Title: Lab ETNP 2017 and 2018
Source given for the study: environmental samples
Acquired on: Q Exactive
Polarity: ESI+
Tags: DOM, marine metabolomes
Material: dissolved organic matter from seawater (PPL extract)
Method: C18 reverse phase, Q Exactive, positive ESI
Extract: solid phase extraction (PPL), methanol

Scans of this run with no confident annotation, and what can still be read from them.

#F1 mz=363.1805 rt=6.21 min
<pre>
157.101 = 24 [C12H13+]
171.117 = 33 [C13H15+]
183.117 = 24 [C14H15+]
211.112 = 25 [C15H15O+]
215.107 = 24 [C14H15O2+]
229.122 = 27 [C15H17O2+]
239.143 = 26 [C17H19O+]
243.138 = 24 [C16H19O2+]
257.153 = 31 [C17H21O2+]
271.170 = 37 [C18H23O2+ loss of C2H4O4]
281.154 = 29 [C19H21O2+ loss of CH6O4]
285.149 = 31 [C18H21O3+ loss of C2H6O3]
299.129 = 30 [C18H19O4+ loss of C2H8O2]
299.165 = 60 [C19H23O3+ loss of CH2O2 + H2O]
299.205 = 100
303.159 = 25 [C18H23O4+ loss of C2H4O2]
317.138 = 30 [C18H21O5+ loss of C2H6O]
317.176 = 47 [C19H25O4+ loss of CH2O2]
327.160 = 48 [C20H23O4+ loss of 2 H2O]
345.133 = 29
345.171 = 71 [C20H25O5+ loss of H2O]
363.181 = 87 [C20H27O6+ precursor]
</pre>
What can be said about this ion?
C20H27O6+; most likely C20H26O6 as [M+H]+. No structure assigned.

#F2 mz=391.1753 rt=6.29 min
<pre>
105.070 = 6 [C8H9+]
107.086 = 7 [C8H11+]
109.065 = 8 [C7H9O+]
119.085 = 7 [C9H11+]
135.080 = 6 [C9H11O+]
149.023 = 100 [C8H5O3+]
157.101 = 6 [C12H13+]
167.034 = 10 [C8H7O4+]
171.117 = 6 [C13H15+]
242.105 = 12
257.129 = 46
267.138 = 6 [C18H19O2+]
281.154 = 8 [C19H21O2+]
299.165 = 7 [C19H23O3+ loss of C2H4O4]
309.149 = 6 [C20H21O3+ loss of CH6O4]
313.144 = 6 [C19H21O4+ loss of C2H6O3]
327.159 = 12 [C20H23O4+ loss of CH2O2 + H2O]
331.154 = 6 [C19H23O5+ loss of C2H4O2]
345.170 = 10 [C20H25O5+ loss of CH2O2]
355.155 = 10 [C21H23O5+ loss of 2 H2O]
373.168 = 26
391.176 = 54 [C21H27O7+ precursor]
</pre>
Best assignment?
C21H27O7+; most likely C21H26O7 as [M+H]+. No structure assigned.

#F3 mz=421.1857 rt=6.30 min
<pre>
95.049 = 26 [C6H7O+]
105.070 = 25 [C8H9+]
107.086 = 29 [C8H11+]
109.065 = 25 [C7H9O+]
119.086 = 30 [C9H11+]
123.081 = 26 [C8H11O+]
143.086 = 26 [C11H11+]
145.101 = 26
147.080 = 26 [C10H11O+]
157.101 = 26 [C12H13+]
161.096 = 31 [C11H13O+]
161.129 = 100
189.091 = 28 [C12H13O2+]
297.149 = 35 [C19H21O3+]
311.164 = 36 [C20H23O3+]
339.160 = 39 [C21H23O4+ loss of CH6O4]
357.170 = 45 [C21H25O5+ loss of CH2O2 + H2O]
375.182 = 30
385.161 = 40
385.207 = 27
403.174 = 55
421.186 = 94 [C22H29O8+ precursor]
</pre>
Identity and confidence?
C22H29O8+; most likely C22H28O8 as [M+H]+. No structure assigned.

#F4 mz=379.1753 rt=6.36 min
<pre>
93.070 = 10 [C7H9+]
95.049 = 11 [C6H7O+]
107.086 = 12 [C8H11+]
119.086 = 11 [C9H11+]
145.101 = 11
171.117 = 12 [C13H15+]
173.096 = 10 [C12H13O+]
241.123 = 10 [C16H17O2+]
255.138 = 13 [C17H19O2+]
269.153 = 15 [C18H21O2+]
283.133 = 11 [C18H19O3+ loss of C2H8O4]
287.164 = 13 [C18H23O3+ loss of C2H4O4]
297.149 = 17 [C19H21O3+ loss of CH6O4]
301.144 = 12 [C18H21O4+ loss of C2H6O3]
315.159 = 24 [C19H23O4+ loss of CH2O2 + H2O]
319.154 = 10 [C18H23O5+ loss of C2H4O2]
333.170 = 15 [C19H25O5+ loss of CH2O2]
343.154 = 24 [C20H23O5+ loss of 2 H2O]
343.235 = 10
361.165 = 27 [C20H25O6+ loss of H2O]
361.248 = 100
379.175 = 34 [C20H27O7+ precursor]
</pre>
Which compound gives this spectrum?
C20H27O7+; most likely C20H26O7 as [M+H]+. No structure assigned.

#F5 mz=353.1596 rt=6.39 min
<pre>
81.070 = 47 [C6H9+]
95.086 = 47 [C7H11+]
107.086 = 62 [C8H11+]
119.086 = 47 [C9H11+]
121.101 = 45 [C9H13+]
133.101 = 45 [C10H13+]
145.101 = 53
159.117 = 48 [C12H15+]
173.096 = 45 [C12H13O+]
187.112 = 45 [C13H15O+]
229.123 = 57 [C15H17O2+]
243.138 = 56 [C16H19O2+]
247.133 = 48 [C15H19O3+]
261.149 = 60 [C16H21O3+ loss of C2H4O4]
271.134 = 61
289.145 = 100 [C17H21O4+ loss of CH2O2 + H2O]
307.155 = 86 [C17H23O5+ loss of CH2O2]
317.140 = 60 [C18H21O5+ loss of 2 H2O]
317.176 = 55
335.150 = 92
335.186 = 46
353.160 = 66 [C18H25O7+ precursor]
</pre>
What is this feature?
C18H25O7+; most likely C18H24O7 as [M+H]+. No structure assigned.

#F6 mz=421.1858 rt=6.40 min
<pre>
95.049 = 23 [C6H7O+]
95.086 = 23 [C7H11+]
107.086 = 23 [C8H11+]
109.065 = 22 [C7H9O+]
119.086 = 32 [C9H11+]
123.080 = 21 [C8H11O+]
133.101 = 22 [C10H13+]
157.102 = 24 [C12H13+]
161.096 = 24 [C11H13O+]
171.117 = 23 [C13H15+]
199.112 = 21 [C14H15O+]
227.108 = 23 [C15H15O2+]
311.164 = 30 [C20H23O3+]
329.175 = 25 [C20H25O4+ loss of C2H4O4]
339.160 = 46 [C21H23O4+ loss of CH6O4]
343.155 = 24 [C20H23O5+ loss of C2H6O3]
357.170 = 55 [C21H25O5+ loss of CH2O2 + H2O]
375.181 = 22 [C21H27O6+ loss of CH2O2]
385.162 = 43
385.209 = 23
403.174 = 52
421.186 = 100 [C22H29O8+ precursor]
</pre>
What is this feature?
C22H29O8+; most likely C22H28O8 as [M+H]+. No structure assigned.
Candidates for C22H28O8 [M+H]+, with the chance of each: CC1CC12C(=O)C1=C(C(=O)C2O)C2(C)CCCC(C)(CC(=O)O)C2C(O)C1OC=O, p=0.10; none of these, p=0.90

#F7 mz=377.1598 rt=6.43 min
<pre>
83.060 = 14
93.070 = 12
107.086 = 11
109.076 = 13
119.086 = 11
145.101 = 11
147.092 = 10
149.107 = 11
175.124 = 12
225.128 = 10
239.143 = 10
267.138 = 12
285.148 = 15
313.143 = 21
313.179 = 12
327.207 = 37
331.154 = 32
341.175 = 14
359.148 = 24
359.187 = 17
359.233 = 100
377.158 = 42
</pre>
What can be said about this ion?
Ion formula probably C20H25O7+.

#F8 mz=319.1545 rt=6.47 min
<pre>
119.086 = 15 [C9H11+]
145.101 = 20
157.101 = 28 [C12H13+]
159.117 = 18 [C12H15+]
171.117 = 20 [C13H15+]
185.133 = 17 [C14H17+]
199.112 = 16 [C14H15O+]
213.128 = 19 [C15H17O+]
227.144 = 21 [C16H19O+ loss of C2H4O4]
231.139 = 17 [C15H19O2+ loss of C3H4O3]
241.123 = 16 [C16H17O2+ loss of C2H6O3]
245.154 = 15 [C16H21O2+ loss of C2H2O3]
255.139 = 28 [C17H19O2+ loss of CH2O2 + H2O]
255.174 = 16
259.132 = 17 [C16H19O3+ loss of C2H4O2]
273.149 = 37 [C17H21O3+ loss of CH2O2]
273.185 = 20
283.134 = 17 [C18H19O3+ loss of 2 H2O]
283.170 = 19
301.144 = 42 [C18H21O4+ loss of H2O]
301.181 = 32
319.154 = 100 [C18H23O5+ precursor]
</pre>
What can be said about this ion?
C18H23O5+; most likely C18H22O5 as [M+H]+. No structure assigned.

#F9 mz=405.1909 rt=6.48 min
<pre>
93.070 = 19 [C7H9+]
105.070 = 18 [C8H9+]
107.086 = 21 [C8H11+]
109.065 = 22 [C7H9O+]
119.086 = 19 [C9H11+]
133.101 = 18 [C10H13+]
145.101 = 20
157.102 = 19 [C12H13+]
171.117 = 21 [C13H15+]
198.898 = 43
225.128 = 19 [C16H17O+]
267.139 = 18 [C18H19O2+]
295.170 = 20 [C20H23O2+]
323.164 = 25 [C21H23O3+ loss of CH6O4]
327.160 = 20 [C20H23O4+ loss of C2H6O3]
341.175 = 41 [C21H25O4+ loss of CH2O2 + H2O]
359.146 = 19
359.188 = 21
369.170 = 38 [C22H25O5+ loss of 2 H2O]
387.136 = 18
387.180 = 42 [C22H27O6+ loss of H2O]
405.191 = 100 [C22H29O7+ precursor]
</pre>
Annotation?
C22H29O7+; most likely C22H28O7 as [M+H]+. No structure assigned.

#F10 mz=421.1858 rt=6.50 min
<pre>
95.086 = 22 [C7H11+]
107.086 = 33 [C8H11+]
109.065 = 23 [C7H9O+]
119.086 = 27 [C9H11+]
123.081 = 24 [C8H11O+]
133.102 = 25 [C10H13+]
145.101 = 25
157.101 = 23 [C12H13+]
161.096 = 24 [C11H13O+]
171.117 = 23 [C13H15+]
189.091 = 21 [C12H13O2+]
269.155 = 24 [C18H21O2+]
293.153 = 22 [C20H21O2+]
297.149 = 28 [C19H21O3+]
311.165 = 29 [C20H23O3+]
315.159 = 22 [C19H23O4+]
339.160 = 29 [C21H23O4+ loss of CH6O4]
357.171 = 38 [C21H25O5+ loss of CH2O2 + H2O]
375.180 = 28 [C21H27O6+ loss of CH2O2]
385.162 = 39
403.171 = 44
421.184 = 100 [C22H29O8+ precursor]
</pre>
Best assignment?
C22H29O8+; most likely C22H28O8 as [M+H]+. No structure assigned.

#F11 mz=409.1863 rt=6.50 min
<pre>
83.049 = 47 [C5H7O+]
95.049 = 55 [C6H7O+]
95.086 = 46 [C7H11+]
109.065 = 57 [C7H9O+]
119.086 = 60 [C9H11+]
133.101 = 60 [C10H13+]
145.101 = 53
157.101 = 47 [C12H13+]
159.117 = 49 [C12H15+]
161.096 = 55 [C11H13O+]
173.096 = 50 [C12H13O+]
189.092 = 46 [C12H13O2+]
257.155 = 46 [C17H21O2+]
285.148 = 64 [C18H21O3+]
299.164 = 75 [C19H23O3+]
327.159 = 75 [C20H23O4+ loss of CH6O4]
331.154 = 48 [C19H23O5+ loss of C2H6O3]
345.170 = 100 [C20H25O5+ loss of CH2O2 + H2O]
363.181 = 55 [C20H27O6+ loss of CH2O2]
373.163 = 71
373.208 = 48
391.173 = 100
</pre>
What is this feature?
C21H29O8+; most likely C21H28O8 as [M+H]+. No structure assigned. Likely class: Prenol lipids.

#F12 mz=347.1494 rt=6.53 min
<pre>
135.080 = 24 [C9H11O+]
157.101 = 29 [C12H13+]
159.117 = 21 [C12H15+]
171.117 = 28 [C13H15+]
183.117 = 28 [C14H15+]
185.133 = 21 [C14H17+]
197.133 = 23 [C15H17+]
213.127 = 20 [C15H17O+]
237.128 = 23 [C17H17O+]
241.124 = 22
241.159 = 19 [C17H21O+]
255.138 = 32 [C17H19O2+ loss of C2H4O4]
269.154 = 20 [C18H21O2+ loss of CH2O4]
283.134 = 33 [C18H19O3+ loss of CH2O2 + H2O]
283.170 = 36
287.165 = 25
301.144 = 42 [C18H21O4+ loss of CH2O2]
301.180 = 37
311.165 = 34
329.139 = 32 [C19H21O5+ loss of H2O]
329.176 = 64
347.148 = 100 [C19H23O6+ precursor]
</pre>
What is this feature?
C19H23O6+; most likely C19H22O6 as [M+H]+. No structure assigned.

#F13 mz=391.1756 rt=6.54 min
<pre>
95.049 = 43 [C6H7O+]
107.086 = 55 [C8H11+]
109.065 = 44 [C7H9O+]
119.086 = 56 [C9H11+]
133.101 = 46 [C10H13+]
145.101 = 50
157.101 = 47 [C12H13+]
159.117 = 44 [C12H15+]
173.096 = 53 [C12H13O+]
187.112 = 49 [C13H15O+]
255.139 = 53 [C17H19O2+]
269.154 = 57 [C18H21O2+]
283.169 = 51 [C19H23O2+]
301.143 = 45 [C18H21O4+ loss of C3H6O3]
311.164 = 64 [C20H23O3+ loss of CH4O4]
315.160 = 49 [C19H23O4+ loss of C2H4O3]
329.138 = 44 [C19H21O5+ loss of C2H6O2]
329.175 = 100 [C20H25O4+ loss of CH2O3]
347.186 = 59 [C20H27O5+ loss of CO2]
357.170 = 84
375.142 = 60
375.182 = 96
</pre>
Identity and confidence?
Ion formula probably C21H27O7+.

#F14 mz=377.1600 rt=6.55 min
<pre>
95.085 = 20 [C7H11+]
107.086 = 22 [C8H11+]
119.086 = 23 [C9H11+]
145.101 = 21
157.102 = 27 [C12H13+]
159.117 = 23 [C12H15+]
171.117 = 22 [C13H15+]
183.117 = 21 [C14H15+]
267.139 = 20 [C18H19O2+]
271.133 = 20 [C17H19O3+]
285.149 = 32 [C18H21O3+ loss of C2H4O4]
295.170 = 19
313.144 = 34 [C19H21O4+ loss of CH2O2 + H2O]
313.181 = 33
327.207 = 22
331.154 = 39 [C19H23O5+ loss of CH2O2]
341.175 = 26
345.217 = 21
359.149 = 48 [C20H23O6+ loss of H2O]
359.187 = 44
359.233 = 86
377.159 = 100 [C20H25O7+ precursor]
</pre>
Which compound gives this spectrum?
Composition C20H25O7+; not identified further.

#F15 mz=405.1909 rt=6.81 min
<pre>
93.070 = 22 [C7H9+]
107.086 = 25 [C8H11+]
121.101 = 19 [C9H13+]
133.101 = 21 [C10H13+]
135.081 = 20 [C9H11O+]
145.102 = 18
151.075 = 19 [C9H11O2+]
157.102 = 18 [C12H13+]
159.117 = 19 [C12H15+]
171.117 = 21 [C13H15+]
183.117 = 20 [C14H15+]
295.171 = 20
299.165 = 19 [C19H23O3+]
313.181 = 18 [C20H25O3+ loss of C2H4O4]
323.165 = 19 [C21H23O3+ loss of CH6O4]
327.160 = 23 [C20H23O4+ loss of C2H6O3]
341.175 = 35 [C21H25O4+ loss of CH2O2 + H2O]
359.186 = 26 [C21H27O5+ loss of CH2O2]
369.168 = 25
369.213 = 21
387.179 = 46
405.191 = 100 [C22H29O7+ precursor]
</pre>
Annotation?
C22H29O7+; most likely C22H28O7 as [M+H]+. No structure assigned.

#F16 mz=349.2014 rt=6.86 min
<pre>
81.070 = 49 [C6H9+]
93.070 = 45 [C7H9+]
107.086 = 38 [C8H11+]
119.086 = 34 [C9H11+]
145.101 = 36
157.101 = 42 [C12H13+]
159.117 = 36 [C12H15+]
161.096 = 34 [C11H13O+]
171.117 = 38 [C13H15+]
177.091 = 54 [C11H13O2+]
243.138 = 49 [C16H19O2+]
257.154 = 54 [C17H21O2+ loss of C3H8O3]
271.134 = 39 [C17H19O3+ loss of C3H10O2]
271.169 = 38 [C18H23O2+ loss of C2H6O3]
285.149 = 89 [C18H21O3+ loss of C2H8O2]
285.185 = 51 [C19H25O2+ loss of CH2O2 + H2O]
303.159 = 79 [C18H23O4+ loss of C2H6O]
313.144 = 51
313.180 = 57 [C20H25O3+ loss of 2 H2O]
331.154 = 100
331.191 = 90 [C20H27O4+ loss of H2O]
349.202 = 98 [C20H29O5+ precursor]
</pre>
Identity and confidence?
C20H29O5+; most likely C20H28O5 as [M+H]+. No structure assigned.

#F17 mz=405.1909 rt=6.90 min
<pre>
105.070 = 17 [C8H9+]
107.086 = 19 [C8H11+]
109.065 = 17 [C7H9O+]
119.086 = 21 [C9H11+]
121.101 = 18 [C9H13+]
123.081 = 19 [C8H11O+]
131.086 = 17 [C10H11+]
135.081 = 19 [C9H11O+]
145.101 = 23
157.101 = 21 [C12H13+]
281.154 = 19 [C19H21O2+]
295.170 = 23 [C20H23O2+]
299.165 = 21 [C19H23O3+]
313.181 = 18 [C20H25O3+ loss of C2H4O4]
323.165 = 23 [C21H23O3+ loss of CH6O4]
341.175 = 39 [C21H25O4+ loss of CH2O2 + H2O]
359.187 = 22 [C21H27O5+ loss of CH2O2]
369.168 = 27
369.210 = 24
387.181 = 49 [C22H27O6+ loss of H2O]
387.220 = 21
405.191 = 100 [C22H29O7+ precursor]
</pre>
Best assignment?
C22H29O7+; most likely C22H28O7 as [M+H]+. No structure assigned.

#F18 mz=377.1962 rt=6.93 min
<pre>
107.086 = 32 [C8H11+]
119.086 = 32 [C9H11+]
133.101 = 29 [C10H13+]
145.101 = 35
157.101 = 35 [C12H13+]
159.117 = 33 [C12H15+]
171.117 = 34 [C13H15+]
185.133 = 32 [C14H17+]
197.133 = 33 [C15H17+]
211.112 = 29 [C15H15O+]
257.118 = 37 [C16H17O3+]
257.155 = 30 [C17H21O2+]
271.135 = 29
285.149 = 34 [C18H21O3+ loss of C3H8O3]
299.164 = 32 [C19H23O3+ loss of C2H6O3]
313.144 = 53 [C19H21O4+ loss of C2H8O2]
313.180 = 59 [C20H25O3+ loss of CH2O2 + H2O]
331.154 = 44 [C19H23O5+ loss of C2H6O]
341.175 = 49 [C21H25O4+ loss of 2 H2O]
359.149 = 81
359.186 = 67 [C21H27O5+ loss of H2O]
377.196 = 100 [C21H29O6+ precursor]
</pre>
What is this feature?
C21H29O6+; most likely C21H28O6 as [M+H]+. No structure assigned.

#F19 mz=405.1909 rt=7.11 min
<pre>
95.085 = 17 [C7H11+]
105.070 = 18 [C8H9+]
107.086 = 20 [C8H11+]
109.065 = 25 [C7H9O+]
119.086 = 22 [C9H11+]
121.101 = 17 [C9H13+]
145.102 = 20
157.101 = 20 [C12H13+]
159.117 = 18 [C12H15+]
171.117 = 18 [C13H15+]
182.980 = 18
281.154 = 17 [C19H21O2+]
313.181 = 26 [C20H25O3+ loss of C2H4O4]
323.165 = 20 [C21H23O3+ loss of CH6O4]
327.161 = 17
341.176 = 30 [C21H25O4+ loss of CH2O2 + H2O]
341.213 = 17
359.187 = 22
369.166 = 24
387.179 = 34
387.225 = 24
405.191 = 100 [C22H29O7+ precursor]
</pre>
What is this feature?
C22H29O7+; most likely C22H28O7 as [M+H]+. No structure assigned.

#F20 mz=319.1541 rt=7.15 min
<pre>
107.086 = 20 [C8H11+]
109.065 = 22 [C7H9O+]
119.086 = 21 [C9H11+]
133.101 = 20 [C10H13+]
145.101 = 20
157.101 = 25 [C12H13+]
159.117 = 21 [C12H15+]
171.117 = 26 [C13H15+]
185.132 = 21 [C14H17+]
199.111 = 20 [C14H15O+]
213.127 = 24 [C15H17O+]
227.143 = 24 [C16H19O+ loss of C2H4O4]
241.159 = 20 [C17H21O+ loss of CH2O4]
255.138 = 27 [C17H19O2+ loss of CH2O2 + H2O]
255.175 = 22
259.133 = 20 [C16H19O3+ loss of C2H4O2]
273.149 = 43 [C17H21O3+ loss of CH2O2]
273.185 = 21
283.170 = 26
301.144 = 46 [C18H21O4+ loss of H2O]
301.180 = 52
319.154 = 100 [C18H23O5+ precursor]
</pre>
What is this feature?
Composition C18H23O5+; not identified further.

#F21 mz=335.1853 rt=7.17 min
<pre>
93.070 = 22 [C7H9+]
105.070 = 23 [C8H9+]
107.086 = 24 [C8H11+]
119.086 = 22 [C9H11+]
145.101 = 26
159.117 = 26 [C12H15+]
171.117 = 24 [C13H15+]
187.112 = 22 [C13H15O+]
204.149 = 100
210.149 = 31
228.159 = 62
229.123 = 25 [C15H17O2+]
243.138 = 27 [C16H19O2+ loss of C3H8O3]
257.154 = 23 [C17H21O2+ loss of C2H6O3]
271.134 = 27 [C17H19O3+ loss of C2H8O2]
271.169 = 48 [C18H23O2+ loss of CH2O2 + H2O]
289.143 = 29 [C17H21O4+ loss of C2H6O]
289.180 = 36 [C18H25O3+ loss of CH2O2]
299.164 = 33 [C19H23O3+ loss of 2 H2O]
317.138 = 35
317.175 = 61 [C19H25O4+ loss of H2O]
335.185 = 66 [C19H27O5+ precursor]
</pre>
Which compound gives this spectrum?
Ion formula probably C19H27O5+.

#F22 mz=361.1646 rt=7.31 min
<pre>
81.070 = 17 [C6H9+]
107.085 = 16 [C8H11+]
119.086 = 20 [C9H11+]
121.101 = 18 [C9H13+]
133.101 = 15 [C10H13+]
145.101 = 16
157.102 = 16 [C12H13+]
159.117 = 15 [C12H15+]
171.117 = 17 [C13H15+]
195.117 = 14 [C15H15+]
209.133 = 14 [C16H17+]
251.145 = 14
255.138 = 19 [C17H19O2+]
269.154 = 22 [C18H21O2+ loss of C2H4O4]
297.149 = 30 [C19H21O3+ loss of CH2O2 + H2O]
297.185 = 19
315.160 = 30 [C19H23O4+ loss of CH2O2]
325.143 = 20 [C20H21O4+ loss of 2 H2O]
325.180 = 20
343.154 = 41 [C20H23O5+ loss of H2O]
343.191 = 32
361.163 = 100 [C20H25O6+ precursor]
</pre>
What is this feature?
C20H25O6+; most likely C20H24O6 as [M+H]+. No structure assigned.
